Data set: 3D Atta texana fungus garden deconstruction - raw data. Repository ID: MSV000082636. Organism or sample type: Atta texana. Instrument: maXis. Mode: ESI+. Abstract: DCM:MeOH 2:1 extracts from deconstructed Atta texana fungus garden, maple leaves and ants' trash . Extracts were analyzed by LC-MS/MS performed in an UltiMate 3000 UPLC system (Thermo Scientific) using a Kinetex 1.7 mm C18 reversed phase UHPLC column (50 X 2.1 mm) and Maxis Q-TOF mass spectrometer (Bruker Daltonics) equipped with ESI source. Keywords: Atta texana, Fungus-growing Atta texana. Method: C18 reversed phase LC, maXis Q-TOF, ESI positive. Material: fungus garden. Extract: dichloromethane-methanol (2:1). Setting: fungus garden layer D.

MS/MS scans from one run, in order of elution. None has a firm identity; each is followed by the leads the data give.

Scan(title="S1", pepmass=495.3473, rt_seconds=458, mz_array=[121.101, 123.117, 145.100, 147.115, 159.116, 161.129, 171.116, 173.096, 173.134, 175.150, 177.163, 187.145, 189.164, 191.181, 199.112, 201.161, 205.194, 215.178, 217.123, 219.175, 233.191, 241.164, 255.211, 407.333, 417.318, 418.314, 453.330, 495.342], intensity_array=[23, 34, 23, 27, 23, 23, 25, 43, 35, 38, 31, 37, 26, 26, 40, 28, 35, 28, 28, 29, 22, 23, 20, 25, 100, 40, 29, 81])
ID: Low-mass fragments fit 171.116 C13H15+, 159.116 C12H15+, 123.117 C9H15+.

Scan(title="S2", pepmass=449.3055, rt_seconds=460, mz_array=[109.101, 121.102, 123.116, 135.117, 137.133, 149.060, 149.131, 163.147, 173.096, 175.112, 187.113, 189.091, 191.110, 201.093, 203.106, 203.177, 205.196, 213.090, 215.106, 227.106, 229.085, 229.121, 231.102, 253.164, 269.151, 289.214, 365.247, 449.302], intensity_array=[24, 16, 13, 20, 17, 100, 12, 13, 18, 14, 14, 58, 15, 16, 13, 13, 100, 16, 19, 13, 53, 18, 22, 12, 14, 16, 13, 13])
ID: Low-mass fragments fit 137.133 C10H17+, 109.101 C8H13+.

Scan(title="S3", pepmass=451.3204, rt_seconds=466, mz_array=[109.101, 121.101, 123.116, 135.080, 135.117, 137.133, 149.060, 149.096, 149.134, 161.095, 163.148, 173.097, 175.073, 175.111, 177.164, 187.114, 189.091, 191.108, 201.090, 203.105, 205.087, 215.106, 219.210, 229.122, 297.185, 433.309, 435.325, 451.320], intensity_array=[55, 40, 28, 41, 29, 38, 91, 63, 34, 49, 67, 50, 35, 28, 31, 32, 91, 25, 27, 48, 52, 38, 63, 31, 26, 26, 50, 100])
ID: Tentative composition C30H43O3+. (p = 0.74).
Peak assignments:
  451.320 C30H43O3+ (precursor)
  433.309 C30H41O2+ (loss of H2O)
  297.185 C20H25O2+ (loss of C10H18O)
  229.122 C15H17O2+
  219.210 C16H27+
  215.106 C14H15O2+
  201.090 C13H13O2+
  189.091 C12H13O2+
  177.164 C13H21+
  175.111 C12H15O+
  173.097 C12H13O+
  163.148 C12H19+
  161.095 C11H13O+
  149.096 C10H13O+
  149.060 C9H9O2+
  137.133 C10H17+
  135.080 C9H11O+
  123.116 C9H15+
  109.101 C8H13+

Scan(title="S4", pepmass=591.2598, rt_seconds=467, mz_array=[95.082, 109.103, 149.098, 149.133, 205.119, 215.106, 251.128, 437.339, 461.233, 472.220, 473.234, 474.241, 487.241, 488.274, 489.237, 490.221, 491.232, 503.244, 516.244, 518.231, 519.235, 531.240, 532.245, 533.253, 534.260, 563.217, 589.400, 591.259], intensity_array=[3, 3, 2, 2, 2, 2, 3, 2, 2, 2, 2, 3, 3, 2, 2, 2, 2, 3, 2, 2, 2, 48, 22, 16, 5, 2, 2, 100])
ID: C35H35N4O5+; most likely C35H34N4O5 as [M+H]+. No structure assigned. A better scan would help confirm this. (p = 0.71).
Peak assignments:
  591.259 C35H35N4O5+ (precursor)
  534.260 C33H34N4O3+•
  533.253 C33H33N4O3+ (loss of C2H2O2)
  531.240 C33H31N4O3+ (loss of C2H4O2)
  518.231 C34H32NO4+ (loss of CH3N3O)
  503.244 C32H31N4O2+ (loss of C3H4O3)
  491.232 C32H31N2O3+ (loss of C3H4N2O2)
  205.119 C8H17N2O4+
  149.133 C11H17+

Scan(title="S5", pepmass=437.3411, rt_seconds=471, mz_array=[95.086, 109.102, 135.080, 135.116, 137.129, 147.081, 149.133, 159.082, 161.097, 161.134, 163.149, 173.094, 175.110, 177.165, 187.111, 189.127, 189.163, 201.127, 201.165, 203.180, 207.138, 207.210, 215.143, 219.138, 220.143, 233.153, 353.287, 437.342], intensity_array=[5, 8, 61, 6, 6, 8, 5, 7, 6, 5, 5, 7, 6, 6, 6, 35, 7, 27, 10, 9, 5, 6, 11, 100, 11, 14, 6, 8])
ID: Tentative composition C30H45O2+. (p = 0.79).
Peak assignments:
  437.342 C30H45O2+ (precursor)
  233.153 C15H21O2+
  219.138 C14H19O2+
  215.143 C15H19O+
  207.210 C15H27+
  207.138 C13H19O2+
  203.180 C15H23+
  201.165 C15H21+
  201.127 C14H17O+
  189.163 C14H21+
  189.127 C13H17O+
  187.111 C13H15O+
  163.149 C12H19+
  135.080 C9H11O+
  95.086 C7H11+

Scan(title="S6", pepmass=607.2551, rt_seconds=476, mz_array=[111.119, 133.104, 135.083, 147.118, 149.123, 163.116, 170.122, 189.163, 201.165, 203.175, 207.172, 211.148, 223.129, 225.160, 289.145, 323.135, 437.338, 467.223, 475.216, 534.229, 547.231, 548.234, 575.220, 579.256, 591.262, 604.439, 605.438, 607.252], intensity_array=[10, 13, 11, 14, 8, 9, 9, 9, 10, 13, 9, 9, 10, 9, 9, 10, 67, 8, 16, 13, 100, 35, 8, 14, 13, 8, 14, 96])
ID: Tentative composition C35H35N4O6+.

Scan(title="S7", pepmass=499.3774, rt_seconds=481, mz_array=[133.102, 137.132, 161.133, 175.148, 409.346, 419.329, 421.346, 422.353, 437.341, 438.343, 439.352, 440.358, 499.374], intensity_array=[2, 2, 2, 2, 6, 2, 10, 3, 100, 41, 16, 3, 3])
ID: Composition C32H51O4+; not identified further. A better scan would help confirm this. (p = 0.94).
Peak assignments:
  499.374 C32H51O4+ (precursor)
  437.341 C30H45O2+ (loss of C2H6O2)
  421.346 C30H45O+ (loss of C2H6O3)
  409.346 C29H45O+ (loss of C3H6O3)

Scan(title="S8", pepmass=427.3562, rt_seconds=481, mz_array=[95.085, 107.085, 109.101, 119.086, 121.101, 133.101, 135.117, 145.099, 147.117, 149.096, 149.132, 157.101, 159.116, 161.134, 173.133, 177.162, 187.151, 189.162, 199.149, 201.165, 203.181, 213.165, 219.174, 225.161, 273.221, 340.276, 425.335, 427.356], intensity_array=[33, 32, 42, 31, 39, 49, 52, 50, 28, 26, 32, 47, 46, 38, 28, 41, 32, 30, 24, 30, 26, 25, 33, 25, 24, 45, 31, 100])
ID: Tentative composition C29H47O2+. (p = 0.84).
Peak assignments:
  427.356 C29H47O2+ (precursor)
  340.276 C24H36O+•
  273.221 C19H29O+ (loss of C10H18O)
  219.174 C15H23O+
  201.165 C15H21+
  173.133 C13H17+
  159.116 C12H15+
  157.101 C12H13+
  149.132 C11H17+
  149.096 C10H13O+
  119.086 C9H11+
  109.101 C8H13+
  107.085 C8H11+
  95.085 C7H11+

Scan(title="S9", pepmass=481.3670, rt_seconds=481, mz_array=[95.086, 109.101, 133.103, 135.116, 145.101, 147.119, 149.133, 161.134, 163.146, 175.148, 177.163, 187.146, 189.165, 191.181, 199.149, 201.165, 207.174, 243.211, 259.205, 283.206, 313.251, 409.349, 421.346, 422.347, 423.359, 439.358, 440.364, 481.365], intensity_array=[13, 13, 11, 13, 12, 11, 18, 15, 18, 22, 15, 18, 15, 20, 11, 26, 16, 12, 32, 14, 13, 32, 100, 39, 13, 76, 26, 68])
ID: Tentative composition C32H49O3+. (p = 0.79).
Peak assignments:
  481.365 C32H49O3+ (precursor)
  439.358 C30H47O2+ (loss of C2H2O)
  421.346 C30H45O+ (loss of C2H4O2)
  313.251 C22H33O+ (loss of C10H16O2)
  283.206 C20H27O+ (loss of C12H22O2)
  259.205 C18H27O+
  243.211 C18H27+
  207.174 C14H23O+
  177.163 C13H21+
  175.148 C13H19+
  149.133 C11H17+
  109.101 C8H13+
  95.086 C7H11+

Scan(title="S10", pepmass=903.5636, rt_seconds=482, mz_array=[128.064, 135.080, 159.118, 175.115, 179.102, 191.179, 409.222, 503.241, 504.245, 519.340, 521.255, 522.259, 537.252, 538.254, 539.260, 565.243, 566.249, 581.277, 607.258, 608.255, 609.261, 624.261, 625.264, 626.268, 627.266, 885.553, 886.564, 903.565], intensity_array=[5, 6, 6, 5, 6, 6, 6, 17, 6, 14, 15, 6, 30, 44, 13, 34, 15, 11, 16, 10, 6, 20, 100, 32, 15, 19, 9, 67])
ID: Tentative composition C55H75N4O7+. A better scan would help confirm this. (p = 0.76).
Candidates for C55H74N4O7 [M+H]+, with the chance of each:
  C=Cc1c(C)c2cc3nc(c4c5nc(cc6[nH]c(cc1[nH]2)c(C)c6CC)C(C)=C5C(=O)OC4(O)C(=O)OC)C(CCC(=O)OCC=C(C)CCCC(C)CCCC(C)CCCC(C)C)C3C, p=10%
  C=Cc1c(C)c2cc3nc(c4c5nc(cc6[nH]c(cc1[nH]2)c(C)c6CC)C(C)=C5C1(O)OOC41C(=O)OC)C(CCC(=O)OCC=C(C)CCCC(C)CCCC(C)CCCC(C)C)C3C, p=5%
  none of these, p=85%
Peak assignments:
  903.565 C55H75N4O7+ (precursor)
  885.553 C55H73N4O6+ (loss of H2O)
  625.264 C35H37N4O7+
  609.261 C36H37N2O7+
  607.258 C37H37NO7+•
  581.277 C34H37N4O5+
  565.243 C33H33N4O5+
  538.254 C29H36N3O7+
  537.252 C32H33N4O4+
  191.179 C14H23+
  179.102 C6H15N2O4+
  135.080 C9H11O+

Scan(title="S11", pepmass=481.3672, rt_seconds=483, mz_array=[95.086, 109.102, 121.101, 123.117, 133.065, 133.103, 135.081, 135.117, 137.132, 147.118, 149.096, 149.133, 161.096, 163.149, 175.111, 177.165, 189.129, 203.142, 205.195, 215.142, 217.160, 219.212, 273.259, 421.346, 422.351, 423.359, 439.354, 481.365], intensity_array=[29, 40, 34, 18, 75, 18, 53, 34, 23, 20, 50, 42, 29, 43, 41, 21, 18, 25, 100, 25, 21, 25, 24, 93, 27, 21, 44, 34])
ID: Tentative composition C32H49O3+. (p = 0.82).
Peak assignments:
  481.365 C32H49O3+ (precursor)
  439.354 C30H47O2+ (loss of C2H2O)
  421.346 C30H45O+ (loss of C2H4O2)
  273.259 C20H33+
  215.142 C15H19O+
  205.195 C15H25+
  203.142 C14H19O+
  175.111 C12H15O+
  161.096 C11H13O+
  149.133 C11H17+
  149.096 C10H13O+
  137.132 C10H17+
  135.081 C9H11O+
  133.065 C9H9O+
  123.117 C9H15+
  109.102 C8H13+
  95.086 C7H11+

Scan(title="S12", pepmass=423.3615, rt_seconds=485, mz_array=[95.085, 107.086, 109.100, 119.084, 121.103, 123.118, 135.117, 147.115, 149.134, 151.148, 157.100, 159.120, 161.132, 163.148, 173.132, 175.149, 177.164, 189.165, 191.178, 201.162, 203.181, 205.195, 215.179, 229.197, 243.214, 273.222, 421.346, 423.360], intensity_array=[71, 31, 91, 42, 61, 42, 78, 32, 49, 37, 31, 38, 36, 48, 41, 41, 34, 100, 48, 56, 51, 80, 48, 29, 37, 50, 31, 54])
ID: Composition C30H47O+; not identified further.

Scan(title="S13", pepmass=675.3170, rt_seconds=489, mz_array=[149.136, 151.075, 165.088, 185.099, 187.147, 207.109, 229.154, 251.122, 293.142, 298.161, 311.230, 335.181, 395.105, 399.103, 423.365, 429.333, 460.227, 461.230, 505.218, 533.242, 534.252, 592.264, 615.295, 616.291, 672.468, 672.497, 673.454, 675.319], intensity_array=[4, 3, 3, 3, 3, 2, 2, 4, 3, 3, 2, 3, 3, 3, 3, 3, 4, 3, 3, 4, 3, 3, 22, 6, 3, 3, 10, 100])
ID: Tentative composition C40H43N4O6+. (p = 0.57).
Peak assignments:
  675.319 C40H43N4O6+ (precursor)
  616.291 C39H40N2O5+•
  615.295 C38H39N4O4+ (loss of C2H4O2)
  592.264 C35H36N4O5+•
  534.252 C37H32N3O+ (loss of C3H11NO5)
  533.242 C34H33N2O4+ (loss of C6H10N2O2)
  505.218 C37H29O2+ (loss of C3H14N4O4)
  460.227 C32H30NO2+
  293.142 C19H19NO2+•
  229.154 C11H21N2O3+
  207.109 C6H15N4O4+
  187.147 C14H19+
  151.075 C9H11O2+

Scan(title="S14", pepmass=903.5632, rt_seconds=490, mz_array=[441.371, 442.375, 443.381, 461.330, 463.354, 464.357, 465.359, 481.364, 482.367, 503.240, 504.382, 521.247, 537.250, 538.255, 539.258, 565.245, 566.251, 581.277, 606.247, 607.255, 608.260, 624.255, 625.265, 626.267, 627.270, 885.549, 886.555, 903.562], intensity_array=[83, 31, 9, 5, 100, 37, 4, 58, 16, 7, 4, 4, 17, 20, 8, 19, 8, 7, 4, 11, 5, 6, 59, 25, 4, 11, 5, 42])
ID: C55H75N4O7+; most likely C55H74N4O7 as [M+H]+. No structure assigned. Likely class: Tetrapyrroles and derivatives. (p = 0.79).
Candidates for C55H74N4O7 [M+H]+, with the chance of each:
  CCC1=C(C)C2=NC1=CC1=C(C)C3=C(O)C(O)(C(=O)OC)C(=C4NC(=CC5=NC(=C2)C(C(C)=O)=C5C)C(C)C4CCC(=O)OCC=C(C)CCCC(C)CCCC(C)CCCC(C)C)C3=N1, p=7%
  CCC1=C(C)C2=NC1=CC1=NC3=C(C4=NC(=CC5=NC(=C2)C(CC)=C5C)C(C)C4CCC(=O)OCC=C(C)CCCC(C)CCCC(C)CCCC(C)C)C(O)(C(=O)OC)OC(=O)C3=C1C (in silico), p=4%
  none of these, p=89%
Peak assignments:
  903.562 C55H75N4O7+ (precursor)
  885.549 C55H73N4O6+ (loss of H2O)
  625.265 C35H37N4O7+
  607.255 C35H35N4O6+
  581.277 C34H37N4O5+
  565.245 C33H33N4O5+
  537.250 C32H33N4O4+
  504.382 C34H50NO2+
  481.364 C27H49N2O5+
  463.354 C27H47N2O4+
  441.371 C30H49O2+

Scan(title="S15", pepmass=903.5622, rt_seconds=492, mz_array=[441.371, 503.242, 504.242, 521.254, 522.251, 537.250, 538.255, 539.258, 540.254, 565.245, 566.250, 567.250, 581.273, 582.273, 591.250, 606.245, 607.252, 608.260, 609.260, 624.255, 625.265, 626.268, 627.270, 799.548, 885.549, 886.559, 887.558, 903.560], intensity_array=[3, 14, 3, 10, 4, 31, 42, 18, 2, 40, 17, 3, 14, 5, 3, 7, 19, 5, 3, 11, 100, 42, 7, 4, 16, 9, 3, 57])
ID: C55H75N4O7+; most likely C55H74N4O7 as [M+H]+. No structure assigned. A better scan would help confirm this. (p = 0.74).
Peak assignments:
  903.560 C55H75N4O7+ (precursor)
  885.549 C55H73N4O6+ (loss of H2O)
  625.265 C35H37N4O7+
  624.255 C35H36N4O7+•
  607.252 C35H35N4O6+
  606.245 C37H36NO7+
  581.273 C34H37N4O5+
  565.245 C33H33N4O5+
  538.255 C29H36N3O7+
  537.250 C32H33N4O4+

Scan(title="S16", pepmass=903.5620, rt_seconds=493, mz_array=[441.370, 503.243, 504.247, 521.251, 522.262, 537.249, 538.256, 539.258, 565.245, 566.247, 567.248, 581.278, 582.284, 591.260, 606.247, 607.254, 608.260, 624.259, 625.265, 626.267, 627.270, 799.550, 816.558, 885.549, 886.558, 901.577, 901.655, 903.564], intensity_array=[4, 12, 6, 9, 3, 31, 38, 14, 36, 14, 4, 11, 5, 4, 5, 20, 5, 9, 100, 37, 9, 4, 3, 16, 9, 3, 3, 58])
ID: C55H75N4O7+; most likely C55H74N4O7 as [M+H]+. No structure assigned. A better scan would help confirm this. (p = 0.74).
Peak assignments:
  903.564 C55H75N4O7+ (precursor)
  885.549 C55H73N4O6+ (loss of H2O)
  625.265 C35H37N4O7+
  607.254 C35H35N4O6+
  606.247 C37H36NO7+
  581.278 C34H37N4O5+
  565.245 C33H33N4O5+
  537.249 C32H33N4O4+
  521.251 C31H37O7+
  441.370 C25H49N2O4+

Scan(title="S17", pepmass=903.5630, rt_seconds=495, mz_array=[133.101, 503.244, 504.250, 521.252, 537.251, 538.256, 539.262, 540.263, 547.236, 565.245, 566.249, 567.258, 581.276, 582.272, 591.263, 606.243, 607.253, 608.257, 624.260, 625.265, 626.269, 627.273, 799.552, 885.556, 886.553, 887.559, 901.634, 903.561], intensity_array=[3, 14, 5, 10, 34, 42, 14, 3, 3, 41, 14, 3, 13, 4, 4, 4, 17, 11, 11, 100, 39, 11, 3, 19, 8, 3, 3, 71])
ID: C55H75N4O7+; most likely C55H74N4O7 as [M+H]+. No structure assigned. A better scan would help confirm this. (p = 0.74).
Peak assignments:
  903.561 C55H75N4O7+ (precursor)
  885.556 C55H73N4O6+ (loss of H2O)
  625.265 C35H37N4O7+
  624.260 C35H36N4O7+•
  607.253 C35H35N4O6+
  581.276 C34H37N4O5+
  565.245 C33H33N4O5+
  537.251 C32H33N4O4+

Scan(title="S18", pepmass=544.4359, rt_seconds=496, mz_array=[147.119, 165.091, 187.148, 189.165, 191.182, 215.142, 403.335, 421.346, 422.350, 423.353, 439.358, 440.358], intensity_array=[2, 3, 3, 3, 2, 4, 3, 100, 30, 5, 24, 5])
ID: C34H58NO4+; most likely C34H54O4 as [M+NH4]+. No structure assigned. Much of the strong signal is not assigned to this ion.

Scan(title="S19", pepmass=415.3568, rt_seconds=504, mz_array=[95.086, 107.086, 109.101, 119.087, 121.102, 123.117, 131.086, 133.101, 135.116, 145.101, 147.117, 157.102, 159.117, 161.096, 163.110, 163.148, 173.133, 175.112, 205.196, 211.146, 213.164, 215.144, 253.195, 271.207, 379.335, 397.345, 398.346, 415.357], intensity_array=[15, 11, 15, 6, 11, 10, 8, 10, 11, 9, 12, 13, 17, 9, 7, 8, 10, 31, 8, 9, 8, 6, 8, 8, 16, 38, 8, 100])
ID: C28H47O2+; most likely C28H46O2 as [M+H]+. No structure assigned. Likely class: Steroids and steroid derivatives. (p = 0.83).
Candidates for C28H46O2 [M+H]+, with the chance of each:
  CC(C)C(C)CCC(C)C1CCC2C3C(C=O)=C4CC(O)CCC4(C)C3CCC12C, p=17%
  7-Ketocampesterol, CC(C)C(C)CCC(C)C1CCC2C3C(=O)C=C4CC(O)CCC4(C)C3CCC12C, p=12%
  CCC(CCCC1CCC2C3C(=O)C=C4CC(O)CCC4(C)C3CCC12C)C(C)C, p=3%
  none of these, p=68%
Peak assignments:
  415.357 C28H47O2+ (precursor)
  397.345 C28H45O+ (loss of H2O)
  379.335 C28H43+ (loss of 2 H2O)
  213.164 C16H21+
  175.112 C12H15O+
  173.133 C13H17+
  163.148 C12H19+
  161.096 C11H13O+
  159.117 C12H15+
  157.102 C12H13+
  123.117 C9H15+
  109.101 C8H13+
  107.086 C8H11+
  95.086 C7H11+
